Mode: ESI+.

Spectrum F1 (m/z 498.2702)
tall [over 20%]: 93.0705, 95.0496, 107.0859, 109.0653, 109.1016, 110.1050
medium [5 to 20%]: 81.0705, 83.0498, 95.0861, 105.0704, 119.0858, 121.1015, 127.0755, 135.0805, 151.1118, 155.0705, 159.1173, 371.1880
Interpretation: Ion formula probably C25H40NO9+. (p = 0.56). Elutes at 9.6 min.
Peak assignments: 81.0705 C6H9+ | 83.0498 C5H7O+ | 93.0705 C7H9+ | 95.0496 C6H7O+ | 95.0861 C7H11+ | 105.0704 C8H9+ | 107.0859 C8H11+ | 109.0653 C7H9O+ | 109.1016 C8H13+ | 119.0858 C9H11+ | 121.1015 C9H13+ | 127.0755 C7H11O2+ | 135.0805 C9H11O+ | 151.1118 C10H15O+ | 155.0705 C8H11O3+ | 159.1173 C12H15+

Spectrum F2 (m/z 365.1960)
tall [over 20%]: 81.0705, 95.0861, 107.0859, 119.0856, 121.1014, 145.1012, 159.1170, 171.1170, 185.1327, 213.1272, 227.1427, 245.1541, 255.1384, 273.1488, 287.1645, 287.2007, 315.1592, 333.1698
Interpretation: Composition C20H29O6+; not identified further. (p = 0.99). Elutes at 9.7 min.
Peak assignments: 81.0705 C6H9+ | 95.0861 C7H11+ | 107.0859 C8H11+ | 119.0856 C9H11+ | 121.1014 C9H13+ | 145.1012 C11H13+ | 159.1170 C12H15+ | 171.1170 C13H15+ loss of C7H14O6 | 185.1327 C14H17+ loss of C6H12O6 | 213.1272 C15H17O+ loss of C5H12O5 | 245.1541 C16H21O2+ loss of C4H8O4 | 255.1384 C17H19O2+ loss of C3H10O4 | 273.1488 C17H21O3+ loss of C3H8O3 | 287.1645 C18H23O3+ loss of C2H6O3 | 287.2007 C19H27O2+ loss of CH2O4
Candidates for C20H28O6 [M+H]+, with the chance of each: 0.06 COC(=O)C1(C)CCCC2(C)C(CCC3=CC(=O)OC3)OC(=O)CCC12 | 0.05 COC(=O)C(C)=CC12CC3(C)CC(C(=O)OC)(C1)CC(C(=O)OC)(C3)C2 | 0.04 CCCC1=C(C(=O)OC)OC23CCCCC12OC(C(=O)OC)=C3CCC | 0.03 COC(=O)CC1(CC=C(C)CCC=C(C)C(=O)OC)CC(=O)CCC1=O | 0.82 none of these

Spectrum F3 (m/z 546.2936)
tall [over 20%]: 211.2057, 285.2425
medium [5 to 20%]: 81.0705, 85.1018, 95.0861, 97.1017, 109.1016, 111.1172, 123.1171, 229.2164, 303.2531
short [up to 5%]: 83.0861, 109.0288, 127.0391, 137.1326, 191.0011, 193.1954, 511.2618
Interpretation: Tentatively the lipid SQMG 14:0 (C23H44O11S, [M+NH4]+). (p = 0.67). Elutes at 9.7 min.
Peak assignments: 81.0705 C6H9+ | 85.1018 C6H13+ | 95.0861 C7H11+ | 97.1017 C7H13+ | 109.1016 C8H13+ | 111.1172 C8H15+ | 123.1171 C9H15+ | 211.2057 C14H27O+ | 229.2164 C14H29O2+ | 285.2425 C17H33O3+ | 303.2531 C17H35O4+

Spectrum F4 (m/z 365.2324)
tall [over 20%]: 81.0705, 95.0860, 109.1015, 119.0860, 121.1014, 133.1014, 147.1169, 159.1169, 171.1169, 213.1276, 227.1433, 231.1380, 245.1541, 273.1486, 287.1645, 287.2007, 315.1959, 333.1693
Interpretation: Likely formula C21H32O5 ([M+H]+, ion C21H33O5+). (p = 0.81). Elutes at 9.7 min.
Peak assignments: 81.0705 C6H9+ | 95.0860 C7H11+ | 109.1015 C8H13+ | 119.0860 C9H11+ | 121.1014 C9H13+ | 133.1014 C10H13+ | 147.1169 C11H15+ | 159.1169 C12H15+ | 171.1169 C13H15+ loss of C8H18O5 | 231.1380 C15H19O2+ loss of C6H14O3 | 245.1541 C16H21O2+ loss of C5H12O3 | 287.1645 C18H23O3+ loss of C3H10O2 | 287.2007 C19H27O2+ loss of C2H6O3 | 315.1959 C20H27O3+ loss of CH6O2

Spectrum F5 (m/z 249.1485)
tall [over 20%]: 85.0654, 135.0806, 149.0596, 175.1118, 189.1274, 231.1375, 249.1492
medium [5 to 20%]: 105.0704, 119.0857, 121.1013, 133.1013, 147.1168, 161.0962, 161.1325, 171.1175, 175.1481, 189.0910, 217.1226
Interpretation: Likely formula C15H20O3 ([M+H]+, ion C15H21O3+). (p = 0.87). Elutes at 9.7 min.
Peak assignments: 85.0654 C5H9O+ loss of C10H12O2 | 105.0704 C8H9+ loss of C7H12O3 | 119.0857 C9H11+ loss of C6H10O3 | 121.1013 C9H13+ loss of C6H8O3 | 133.1013 C10H13+ loss of C5H8O3 | 135.0806 C9H11O+ loss of C6H10O2 | 147.1168 C11H15+ loss of C4H6O3 | 149.0596 C9H9O2+ loss of C6H12O | 161.0962 C11H13O+ loss of C4H8O2 | 161.1325 C12H17+ loss of C3H4O3 | 171.1175 C13H15+ loss of C2H6O3 | 175.1118 C12H15O+ loss of C3H6O2 | 175.1481 C13H19+ loss of C2H2O3 | 189.0910 C12H13O2+ loss of C3H8O | 189.1274 C13H17O+ loss of C2H4O2 | 217.1226 C14H17O2+ loss of CH4O | 249.1492 C15H21O3+ precursor

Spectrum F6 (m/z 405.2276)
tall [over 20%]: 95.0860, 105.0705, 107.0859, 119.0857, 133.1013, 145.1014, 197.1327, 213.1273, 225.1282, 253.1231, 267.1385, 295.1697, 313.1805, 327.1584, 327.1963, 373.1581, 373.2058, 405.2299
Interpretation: Composition C23H33O6+; not identified further. A better scan would help confirm this. (p = 0.92). Elutes at 9.8 min.
Peak assignments: 95.0860 C7H11+ | 105.0705 C8H9+ | 107.0859 C8H11+ | 119.0857 C9H11+ | 133.1013 C10H13+ | 145.1014 C11H13+ | 197.1327 C15H17+ | 213.1273 C15H17O+ loss of C8H16O5 | 225.1282 C16H17O+ loss of C7H16O5 | 295.1697 C20H23O2+ loss of C3H10O4 | 313.1805 C20H25O3+ loss of C3H8O3 | 327.1963 C21H27O3+ loss of C2H6O3 | 405.2299 C23H33O6+ precursor

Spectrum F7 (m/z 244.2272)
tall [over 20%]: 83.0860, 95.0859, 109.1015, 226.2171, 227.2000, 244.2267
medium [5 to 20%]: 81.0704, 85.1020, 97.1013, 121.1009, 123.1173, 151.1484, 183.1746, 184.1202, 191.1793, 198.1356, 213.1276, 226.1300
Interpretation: Composition C14H30NO2+; not identified further. (p = 1.00). Elutes at 9.8 min.
Peak assignments: 81.0704 C6H9+ loss of C8H21NO2 | 83.0860 C6H11+ loss of C8H19NO2 | 85.1020 C6H13+ loss of C8H17NO2 | 95.0859 C7H11+ loss of C7H19NO2 | 97.1013 C7H13+ loss of C7H17NO2 | 109.1015 C8H13+ loss of C6H17NO2 | 121.1009 C9H13+ loss of C5H17NO2 | 123.1173 C9H15+ loss of C5H15NO2 | 151.1484 C11H19+ loss of C3H11NO2 | 183.1746 C12H23O+ loss of C2H7NO | 191.1793 C14H23+ loss of 2 H2O + NH3 | 226.2171 C14H28NO+ loss of H2O | 244.2267 C14H30NO2+ precursor

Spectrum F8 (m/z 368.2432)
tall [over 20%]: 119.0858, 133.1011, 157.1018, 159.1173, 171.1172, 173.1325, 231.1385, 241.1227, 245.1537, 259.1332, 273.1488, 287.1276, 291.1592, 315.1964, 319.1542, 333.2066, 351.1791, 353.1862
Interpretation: Likely formula C20H30O5 ([M+NH4]+, ion C20H34NO5+). (p = 0.98). Elutes at 9.8 min.
Peak assignments: 119.0858 C9H11+ | 133.1011 C10H13+ | 157.1018 C12H13+ | 159.1173 C12H15+ | 171.1172 C13H15+ loss of C7H19NO5 | 173.1325 C13H17+ loss of C7H17NO5 | 273.1488 C17H21O3+ loss of C3H13NO2 | 291.1592 C17H23O4+ loss of C3H11NO | 315.1964 C20H27O3+ loss of 2 H2O + NH3 | 333.2066 C20H29O4+ loss of H2O + NH3

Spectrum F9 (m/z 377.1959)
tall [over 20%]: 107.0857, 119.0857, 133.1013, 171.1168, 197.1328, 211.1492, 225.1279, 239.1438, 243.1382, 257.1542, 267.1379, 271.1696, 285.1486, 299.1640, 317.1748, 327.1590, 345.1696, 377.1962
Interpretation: Likely formula C21H28O6 ([M+H]+, ion C21H29O6+). (p = 0.87). Elutes at 9.8 min.
Peak assignments: 107.0857 C8H11+ | 119.0857 C9H11+ | 133.1013 C10H13+ | 171.1168 C13H15+ | 197.1328 C15H17+ loss of C6H12O6 | 211.1492 C16H19+ loss of C5H10O6 | 225.1279 C16H17O+ loss of C5H12O5 | 239.1438 C17H19O+ loss of C4H10O5 | 243.1382 C16H19O2+ loss of C5H10O4 | 257.1542 C17H21O2+ loss of C4H8O4 | 271.1696 C18H23O2+ loss of C3H6O4 | 285.1486 C18H21O3+ loss of C3H8O3 | 377.1962 C21H29O6+ precursor

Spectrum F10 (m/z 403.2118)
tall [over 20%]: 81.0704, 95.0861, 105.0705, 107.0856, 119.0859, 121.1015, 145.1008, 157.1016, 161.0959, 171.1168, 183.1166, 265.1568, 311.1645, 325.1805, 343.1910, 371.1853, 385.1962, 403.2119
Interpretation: Composition C23H31O6+; not identified further. (p = 1.00). Elutes at 9.9 min.
Peak assignments: 81.0704 C6H9+ | 95.0861 C7H11+ | 105.0705 C8H9+ | 107.0856 C8H11+ | 119.0859 C9H11+ | 121.1015 C9H13+ | 145.1008 C11H13+ | 157.1016 C12H13+ | 161.0959 C11H13O+ | 171.1168 C13H15+ | 183.1166 C14H15+ | 311.1645 C20H23O3+ loss of C3H8O3 | 325.1805 C21H25O3+ loss of C2H6O3 | 343.1910 C21H27O4+ loss of C2H4O2 | 403.2119 C23H31O6+ precursor

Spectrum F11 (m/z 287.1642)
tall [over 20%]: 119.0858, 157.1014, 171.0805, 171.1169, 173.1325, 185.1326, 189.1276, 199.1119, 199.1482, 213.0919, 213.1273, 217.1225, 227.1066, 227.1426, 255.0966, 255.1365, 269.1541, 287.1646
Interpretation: Composition C18H23O3+; not identified further. (p = 1.00). Elutes at 9.9 min.
Peak assignments: 119.0858 C9H11+ loss of C9H12O3 | 157.1014 C12H13+ loss of C6H10O3 | 171.0805 C12H11O+ loss of C6H12O2 | 171.1169 C13H15+ loss of C5H8O3 | 173.1325 C13H17+ loss of C5H6O3 | 185.1326 C14H17+ loss of C4H6O3 | 189.1276 C13H17O+ loss of C5H6O2 | 199.1119 C14H15O+ loss of C4H8O2 | 199.1482 C15H19+ loss of C3H4O3 | 213.0919 C14H13O2+ loss of C4H10O | 213.1273 C15H17O+ loss of C3H6O2 | 217.1225 C14H17O2+ loss of C4H6O | 227.1066 C15H15O2+ loss of C3H8O | 269.1541 C18H21O2+ loss of H2O | 287.1646 C18H23O3+ precursor

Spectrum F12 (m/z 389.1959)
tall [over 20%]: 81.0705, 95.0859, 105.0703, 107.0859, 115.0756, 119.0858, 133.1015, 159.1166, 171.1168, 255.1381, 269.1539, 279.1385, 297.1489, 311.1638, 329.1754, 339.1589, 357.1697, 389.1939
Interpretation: Mass differences fit CH4O to 357.1697, C2H4O2 to 329.1754. Low-mass fragments fit 133.1015 C10H13+, 119.0858 C9H11+, 115.0756 C6H11O2+, 107.0859 C8H11+, 105.0703 C8H9+, 95.0859 C7H11+, 81.0705 C6H9+. Elutes at 9.9 min.

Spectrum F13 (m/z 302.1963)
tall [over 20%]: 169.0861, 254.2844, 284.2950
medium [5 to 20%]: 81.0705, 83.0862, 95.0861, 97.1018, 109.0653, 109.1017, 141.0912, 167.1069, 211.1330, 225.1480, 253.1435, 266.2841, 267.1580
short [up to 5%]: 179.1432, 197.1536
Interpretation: Likely formula C15H24O5 ([M+NH4]+, ion C15H28NO5+). Elutes at 10.0 min.

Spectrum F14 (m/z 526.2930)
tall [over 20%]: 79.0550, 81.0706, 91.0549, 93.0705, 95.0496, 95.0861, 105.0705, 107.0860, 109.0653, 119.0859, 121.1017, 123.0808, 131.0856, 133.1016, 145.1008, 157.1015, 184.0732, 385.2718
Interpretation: Composition C27H45NO7P+; not identified further. (p = 0.94). Elutes at 10.0 min.
Peak assignments: 79.0550 C6H7+ | 81.0706 C6H9+ | 91.0549 C7H7+ | 93.0705 C7H9+ | 95.0496 C6H7O+ | 95.0861 C7H11+ | 105.0705 C8H9+ | 107.0860 C8H11+ | 109.0653 C7H9O+ | 119.0859 C9H11+ | 121.1017 C9H13+ | 123.0808 C8H11O+ | 131.0856 C10H11+ | 133.1016 C10H13+ | 145.1008 C11H13+ | 157.1015 C12H13+ | 184.0732 C5H15NO4P+

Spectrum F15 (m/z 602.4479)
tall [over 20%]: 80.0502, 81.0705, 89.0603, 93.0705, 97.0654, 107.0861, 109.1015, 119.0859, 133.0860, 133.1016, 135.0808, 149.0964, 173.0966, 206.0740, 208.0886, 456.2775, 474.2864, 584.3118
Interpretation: Composition C29H64NO11+; not identified further. Class: Organooxygen compounds. A better scan would help confirm this. (p = 0.97). Elutes at 10.0 min.
Peak assignments: 81.0705 C6H9+ | 89.0603 C4H9O2+ | 93.0705 C7H9+ | 97.0654 C6H9O+ | 107.0861 C8H11+ | 109.1015 C8H13+ | 119.0859 C9H11+ | 133.0860 C6H13O3+ | 133.1016 C10H13+ | 135.0808 C9H11O+ | 149.0964 C10H13O+ | 173.0966 C12H13O+ | 208.0886 C15H12O+•

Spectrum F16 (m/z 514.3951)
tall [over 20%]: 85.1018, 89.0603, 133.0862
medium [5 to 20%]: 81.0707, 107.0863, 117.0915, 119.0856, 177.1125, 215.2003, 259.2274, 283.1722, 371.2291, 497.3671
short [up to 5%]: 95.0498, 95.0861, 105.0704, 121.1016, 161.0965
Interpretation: [M+NH4]+ of C25H52O9; a weak lead is CCCCCCCCCOCCOCCOCCOCCOCCOCCOCCOCCO or something close to it. Class: Organooxygen compounds. (p = 0.51). Elutes at 10.0 min.
Peak assignments: 81.0707 C6H9+ | 85.1018 C6H13+ | 89.0603 C4H9O2+ | 95.0498 C6H7O+ | 95.0861 C7H11+ | 105.0704 C8H9+ | 107.0863 C8H11+ | 117.0915 C6H13O2+ | 119.0856 C9H11+ | 121.1016 C9H13+ | 133.0862 C6H13O3+ | 161.0965 C11H13O+ | 177.1125 C8H17O4+ | 215.2003 C13H27O2+ | 259.2274 C15H31O3+ | 371.2291 C16H35O9+ loss of C9H21N
Candidates for C25H52O9 [M+NH4]+, with the chance of each: 0.27 CCCCCCCCCOCCOCCOCCOCCOCCOCCOCCOCCO | 0.73 none of these

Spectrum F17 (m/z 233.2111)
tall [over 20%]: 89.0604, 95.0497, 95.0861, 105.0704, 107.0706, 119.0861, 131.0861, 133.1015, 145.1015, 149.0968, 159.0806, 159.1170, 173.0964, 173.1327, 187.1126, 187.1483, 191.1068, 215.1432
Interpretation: Ion formula probably C13H29O3+. Some main peaks are unassigned, so the spectrum may be mixed. Elutes at 10.0 min.

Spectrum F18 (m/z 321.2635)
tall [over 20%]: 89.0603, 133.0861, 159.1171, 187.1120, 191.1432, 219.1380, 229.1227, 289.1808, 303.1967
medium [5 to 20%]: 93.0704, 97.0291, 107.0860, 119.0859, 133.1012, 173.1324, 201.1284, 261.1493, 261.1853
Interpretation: Composition C17H37O5+; not identified further. A better scan would help confirm this. Elutes at 10.0 min.

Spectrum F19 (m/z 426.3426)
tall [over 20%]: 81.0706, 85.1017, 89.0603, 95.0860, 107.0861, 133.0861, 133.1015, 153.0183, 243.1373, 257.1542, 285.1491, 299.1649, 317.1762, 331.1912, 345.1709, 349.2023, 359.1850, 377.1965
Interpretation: [M+NH4]+ of C21H44O7; a weak lead is CCCCCCCCCOCCOCCOCCOCCOCCOCCO or something close to it. Class: Organooxygen compounds. (p = 0.50). Elutes at 10.0 min.
Peak assignments: 81.0706 C6H9+ | 85.1017 C6H13+ | 89.0603 C4H9O2+ | 95.0860 C7H11+ | 107.0861 C8H11+ | 133.0861 C6H13O3+ | 133.1015 C10H13+
Candidates for C21H44O7 [M+NH4]+, with the chance of each: 0.22 CCCCCCCCCOCCOCCOCCOCCOCCOCCO | 0.78 none of these

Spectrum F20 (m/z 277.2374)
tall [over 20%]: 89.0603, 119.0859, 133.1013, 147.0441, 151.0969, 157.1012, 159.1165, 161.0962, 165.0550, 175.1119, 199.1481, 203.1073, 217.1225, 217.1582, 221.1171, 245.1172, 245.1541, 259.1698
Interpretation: Composition C15H33O4+; not identified further. A better scan would help confirm this. Some main peaks are unassigned, so the spectrum may be mixed. Elutes at 10.0 min.

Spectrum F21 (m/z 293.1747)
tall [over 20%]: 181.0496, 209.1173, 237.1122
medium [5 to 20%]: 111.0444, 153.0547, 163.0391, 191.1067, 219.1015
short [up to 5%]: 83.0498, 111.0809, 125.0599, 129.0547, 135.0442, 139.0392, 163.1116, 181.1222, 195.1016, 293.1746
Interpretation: Likely formula C17H24O4 ([M+H]+, ion C17H25O4+). (p = 0.84). Elutes at 10.0 min.
Peak assignments: 111.0444 C6H7O2+ loss of C11H18O2 | 153.0547 C8H9O3+ loss of C9H16O | 163.0391 C9H7O3+ loss of C8H18O | 181.0496 C9H9O4+ loss of C8H16 | 191.1067 C12H15O2+ loss of C5H10O2 | 195.1016 C11H15O3+ loss of C6H10O | 209.1173 C12H17O3+ loss of C5H8O | 219.1015 C13H15O3+ loss of C4H10O | 237.1122 C13H17O4+ loss of C4H8 | 293.1746 C17H25O4+ precursor

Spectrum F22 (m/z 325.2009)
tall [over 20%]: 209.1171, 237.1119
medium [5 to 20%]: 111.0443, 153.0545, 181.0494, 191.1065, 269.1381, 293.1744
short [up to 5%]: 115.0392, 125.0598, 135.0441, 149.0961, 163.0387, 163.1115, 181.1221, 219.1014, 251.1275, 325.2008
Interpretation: Likely formula C18H28O5 ([M+H]+, ion C18H29O5+). Elutes at 10.1 min.

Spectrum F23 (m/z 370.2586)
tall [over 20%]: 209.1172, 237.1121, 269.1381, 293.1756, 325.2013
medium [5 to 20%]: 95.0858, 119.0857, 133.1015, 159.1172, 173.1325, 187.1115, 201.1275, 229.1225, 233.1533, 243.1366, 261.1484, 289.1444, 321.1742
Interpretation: Ion formula probably C20H36NO5+. Elutes at 10.1 min.

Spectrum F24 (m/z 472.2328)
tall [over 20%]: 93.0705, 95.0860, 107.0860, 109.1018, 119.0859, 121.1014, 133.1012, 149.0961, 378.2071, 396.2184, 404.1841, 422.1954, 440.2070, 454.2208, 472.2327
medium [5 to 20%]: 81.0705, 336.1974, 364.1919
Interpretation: Ion formula probably C26H34NO7+. (p = 0.80). Elutes at 10.1 min.
Peak assignments: 81.0705 C6H9+ | 93.0705 C7H9+ | 95.0860 C7H11+ | 107.0860 C8H11+ | 109.1018 C8H13+ | 119.0859 C9H11+ | 121.1014 C9H13+ | 133.1012 C10H13+ | 149.0961 C10H13O+ | 336.1974 C22H26NO2+ loss of C4H8O5 | 364.1919 C23H26NO3+ loss of C3H8O4 | 378.2071 C24H28NO3+ loss of C2H6O4 | 396.2184 C24H30NO4+ loss of C2H4O3 | 404.1841 C22H28O7+• | 440.2070 C25H30NO6+ loss of CH4O | 472.2327 C26H34NO7+ precursor

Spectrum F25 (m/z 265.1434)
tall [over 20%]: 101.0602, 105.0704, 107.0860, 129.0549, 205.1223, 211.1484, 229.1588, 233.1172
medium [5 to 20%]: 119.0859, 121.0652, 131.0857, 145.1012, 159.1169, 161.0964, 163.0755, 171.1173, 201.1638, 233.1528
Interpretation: Mass differences fit CH4O to 233.1172, C2H4O2 to 205.1223, C6H10O4 to 119.0859. Low-mass fragments fit 171.1173 C13H15+, 161.0964 C11H13O+, 145.1012 C11H13+, 131.0857 C10H11+, 129.0549 C6H9O3+, 121.0652 C8H9O+, 119.0859 C9H11+, 107.0860 C8H11+, 105.0704 C8H9+, 101.0602 C5H9O2+. Elutes at 10.1 min.

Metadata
Source given for the study: environmental samples
MS platform: Q Exactive
Preparation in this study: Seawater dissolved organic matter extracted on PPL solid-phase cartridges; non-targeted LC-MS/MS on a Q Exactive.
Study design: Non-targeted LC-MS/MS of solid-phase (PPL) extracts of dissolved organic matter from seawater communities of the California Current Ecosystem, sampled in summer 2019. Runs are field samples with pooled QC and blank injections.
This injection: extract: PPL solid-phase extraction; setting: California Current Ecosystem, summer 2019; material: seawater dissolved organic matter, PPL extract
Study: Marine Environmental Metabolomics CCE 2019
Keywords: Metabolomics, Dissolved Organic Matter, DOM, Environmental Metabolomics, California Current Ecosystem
